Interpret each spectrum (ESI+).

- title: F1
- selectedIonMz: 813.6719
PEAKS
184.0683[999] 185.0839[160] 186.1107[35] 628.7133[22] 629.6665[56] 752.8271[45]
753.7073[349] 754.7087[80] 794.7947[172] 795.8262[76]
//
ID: Tentative composition C47H92N2O6P+. The selected precursor is its M+2 isotope peak. Eluted at 22.4 min.

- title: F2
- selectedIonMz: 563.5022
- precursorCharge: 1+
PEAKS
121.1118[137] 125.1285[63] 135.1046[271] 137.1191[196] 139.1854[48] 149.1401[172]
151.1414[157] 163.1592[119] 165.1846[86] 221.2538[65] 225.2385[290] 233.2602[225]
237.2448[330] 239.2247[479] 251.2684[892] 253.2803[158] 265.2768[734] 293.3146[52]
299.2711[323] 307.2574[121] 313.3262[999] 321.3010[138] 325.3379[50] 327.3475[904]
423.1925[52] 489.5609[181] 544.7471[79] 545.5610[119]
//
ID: The ion is C36H67O4+. This scan alone may not settle the call. Some main peaks are unassigned, so the spectrum may be mixed. Eluted at 22.9 min.

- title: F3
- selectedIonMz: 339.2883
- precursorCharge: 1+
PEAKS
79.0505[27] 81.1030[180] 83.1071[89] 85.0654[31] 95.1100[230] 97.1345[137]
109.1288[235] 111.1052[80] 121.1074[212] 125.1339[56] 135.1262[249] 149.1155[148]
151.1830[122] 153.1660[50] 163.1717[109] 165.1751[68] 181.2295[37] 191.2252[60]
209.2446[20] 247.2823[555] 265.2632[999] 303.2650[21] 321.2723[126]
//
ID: Tentative composition C21H39O3+. This scan alone may not settle the call. Some main peaks are unassigned, so the spectrum may be mixed. Eluted at 22.4 min.

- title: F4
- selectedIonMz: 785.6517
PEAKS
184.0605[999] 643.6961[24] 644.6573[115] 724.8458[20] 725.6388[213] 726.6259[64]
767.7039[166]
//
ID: Tentative composition C45H90N2O6P+. Eluted at 22.7 min.

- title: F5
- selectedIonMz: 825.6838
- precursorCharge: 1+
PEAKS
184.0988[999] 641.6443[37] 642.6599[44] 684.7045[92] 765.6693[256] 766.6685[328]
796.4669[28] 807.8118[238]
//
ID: A weak lead: SM 43:3;O2, C48H93N2O6P, [M+H]+. This scan alone may not settle the call. Eluted at 22.9 min.

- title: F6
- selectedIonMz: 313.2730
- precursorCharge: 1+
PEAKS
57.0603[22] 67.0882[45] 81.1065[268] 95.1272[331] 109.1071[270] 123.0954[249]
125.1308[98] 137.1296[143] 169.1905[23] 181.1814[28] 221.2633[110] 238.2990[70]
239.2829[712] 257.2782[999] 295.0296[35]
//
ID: Tentative composition C19H37O3+. This scan alone may not settle the call. Some main peaks are unassigned, so the spectrum may be mixed. Eluted at 22.6 min.

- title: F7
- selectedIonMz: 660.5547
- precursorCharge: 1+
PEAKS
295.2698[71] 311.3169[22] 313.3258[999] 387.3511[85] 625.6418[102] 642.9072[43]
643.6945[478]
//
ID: The ion is C41H74NO5+. This scan alone may not settle the call. Some main peaks are unassigned, so the spectrum may be mixed. Eluted at 22.8 min.

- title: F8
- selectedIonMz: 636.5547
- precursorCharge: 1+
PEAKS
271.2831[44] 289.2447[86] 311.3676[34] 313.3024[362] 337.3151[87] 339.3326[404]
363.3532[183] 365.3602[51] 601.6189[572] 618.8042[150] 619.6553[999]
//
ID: Tentative composition C39H74NO5+. This scan alone may not settle the call. Some main peaks are unassigned, so the spectrum may be mixed. Eluted at 23.0 min.

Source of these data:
Sample origin: Homo sapiens
MS platform: LTQ Orbitrap Velos
Sample: method: lipidomics LC-MS/MS positive mode, LTQ Orbitrap Velos; treatment: Ebola virus infection; time: 72 h; extract: chloroform/methanol lipid phase (MPLEx); material: hepatocarcinoma cell line cells
Study: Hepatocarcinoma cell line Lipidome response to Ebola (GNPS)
